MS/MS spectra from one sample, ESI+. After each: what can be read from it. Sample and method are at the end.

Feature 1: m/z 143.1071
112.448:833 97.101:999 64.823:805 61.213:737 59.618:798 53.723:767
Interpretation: Ion formula C8H15O2+; adduct and structure open. This scan alone may not settle the call. Observed at 14.0 min. Collision energy 40.

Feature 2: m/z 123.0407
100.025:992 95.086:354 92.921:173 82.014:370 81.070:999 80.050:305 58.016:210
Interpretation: Reads as magnesium adduct ion (MgC4H7N2O+). This scan alone may not settle the call. Confidence 0.74. Observed at 13.9 min. Collision energy 40.

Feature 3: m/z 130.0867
130.088:175[C6H12NO2+ precursor] 112.087:135 88.076:134[C4H10NO+ (loss of C2H2O)] 84.081:416[C5H10N+ (loss of CH2O2)] 84.045:370[C4H6NO+ (loss of C2H6O)] 71.049:897[C4H7O+ (loss of C2H5NO)] 70.065:999[C4H8N+ (loss of C2H4O2)] 60.902:89 60.056:312 57.070:104[C4H9+ (loss of C2H3NO2)]
Interpretation: Ion C6H12NO2+, likely [M+H]+ of C6H11NO2; structure open. Confidence 0.75. The spectrum may be mixed. Observed at 14.0 min. Collision energy 40.
Chance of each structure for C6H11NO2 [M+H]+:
  0.17 4-Acetamidobutanal, CC(=O)NCCCC=O
  0.83 not listed

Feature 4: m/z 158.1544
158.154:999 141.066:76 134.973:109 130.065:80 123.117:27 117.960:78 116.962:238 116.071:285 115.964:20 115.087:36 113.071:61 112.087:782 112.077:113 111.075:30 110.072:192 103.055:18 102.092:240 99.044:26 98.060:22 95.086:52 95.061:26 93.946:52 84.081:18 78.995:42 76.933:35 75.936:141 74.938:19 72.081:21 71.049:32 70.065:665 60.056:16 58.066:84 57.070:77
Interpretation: Ion formula probably C9H20NO+. The call may need more than this one scan. The spectrum may be mixed. Observed at 14.0 min. Collision energy 40.

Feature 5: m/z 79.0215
79.021:999[C2H7OS+ precursor] 63.998:589 62.990:16 62.019:33 61.011:174[C2H5S+ (loss of H2O)]
Interpretation: Likely Dimethyl sulfoxide, C[S+](C)[O-] or a close isomer (C2H6OS, [M+H]+). Confidence 0.87. Observed at 13.8 min. Collision energy 40.
Chance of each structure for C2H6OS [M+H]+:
  0.45 Dimethyl sulfoxide, C[S+](C)[O-]
  0.55 not listed

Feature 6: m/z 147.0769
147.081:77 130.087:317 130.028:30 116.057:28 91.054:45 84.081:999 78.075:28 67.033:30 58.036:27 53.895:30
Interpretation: Ion formula C5H11N2O3+; adduct and structure open. This scan alone may not settle the call. The spectrum may be mixed. Observed at 13.8 min. Collision energy 40.

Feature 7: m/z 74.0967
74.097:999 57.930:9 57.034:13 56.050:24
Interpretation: Ion formula probably C4H12N+. May be an in-source fragment. Observed at 13.9 min. Collision energy 40.

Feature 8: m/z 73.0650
73.065:999[C4H9O+ precursor] 62.063:121 55.055:281[C4H7+ (loss of H2O)] 52.049:113
Interpretation: Ion formula C4H9O+; adduct and structure open. May be an in-source fragment. Confidence 1.00. Observed at 13.8 min. Collision energy 40.

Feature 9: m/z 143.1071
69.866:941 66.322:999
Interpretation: Ion formula probably C8H15O2+. This scan alone may not settle the call. Observed at 13.8 min. Collision energy 40.

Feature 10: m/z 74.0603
74.060:999[C3H8NO+ precursor] 57.034:12[C3H5O+ (loss of NH3)] 56.050:21[C3H6N+ (loss of H2O)]
Interpretation: Ion C3H8NO+, likely [M+H]+ of C3H7NO; structure open. Confidence 0.89. The spectrum may be mixed. Observed at 13.9 min. Collision energy 40.
Chance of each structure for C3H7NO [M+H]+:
  0.22 Aminoacetone, CC(=O)CN
  0.09 Propanamide, CCC(N)=O
  0.03 2-aminoprop-2-en-1-ol, C=C(N)CO
  0.66 not listed

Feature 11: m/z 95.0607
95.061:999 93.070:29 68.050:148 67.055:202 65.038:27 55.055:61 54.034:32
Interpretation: Ion formula C5H7N2+; adduct and structure open. Observed at 14.0 min. Collision energy 40.

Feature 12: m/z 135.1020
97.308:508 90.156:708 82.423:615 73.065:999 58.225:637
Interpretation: Ion formula C6H15O3+; adduct and structure open. This scan alone may not settle the call. Some main peaks are unassigned, so the spectrum may be mixed. Observed at 13.9 min. Collision energy 40.

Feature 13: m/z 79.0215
79.021:999[C2H7OS+ precursor] 63.998:543 62.990:17 62.019:52 61.011:190[C2H5S+ (loss of H2O)]
Interpretation: Likely Dimethyl sulfoxide, C[S+](C)[O-] or a close isomer (C2H6OS, [M+H]+). Confidence 0.87. Observed at 14.0 min. Collision energy 40.
Chance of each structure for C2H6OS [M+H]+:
  0.45 Dimethyl sulfoxide, C[S+](C)[O-]
  0.55 not listed

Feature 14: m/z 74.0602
74.060:999[C3H8NO+ precursor] 57.070:11 57.034:16[C3H5O+ (loss of NH3)] 56.050:29[C3H6N+ (loss of H2O)]
Interpretation: Ion C3H8NO+, likely [M+H]+ of C3H7NO; structure open. Confidence 0.91. The spectrum may be mixed. Observed at 14.0 min. Collision energy 40.
Chance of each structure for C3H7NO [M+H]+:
  0.32 Aminoacetone, CC(=O)CN
  0.68 not listed

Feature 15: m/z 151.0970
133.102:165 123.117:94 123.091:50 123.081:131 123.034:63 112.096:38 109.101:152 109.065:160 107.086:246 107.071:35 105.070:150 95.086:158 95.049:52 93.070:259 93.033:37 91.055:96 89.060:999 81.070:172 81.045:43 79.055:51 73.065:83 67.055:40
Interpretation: Ion C6H15O4+, likely [M+H]+ of C6H14O4; structure open. Observed at 14.1 min. Collision energy 40.

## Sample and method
Mass spectrometer: Thermo Q Exactive HF-X Orbitrap
Run details: method: positive ion data-dependent MS/MS; run type: pooled QC; chromatography: HILIC; SeQuant ZIC- pHILIC (150 x 2.1mm,5um); material: Blood (serum)
Title: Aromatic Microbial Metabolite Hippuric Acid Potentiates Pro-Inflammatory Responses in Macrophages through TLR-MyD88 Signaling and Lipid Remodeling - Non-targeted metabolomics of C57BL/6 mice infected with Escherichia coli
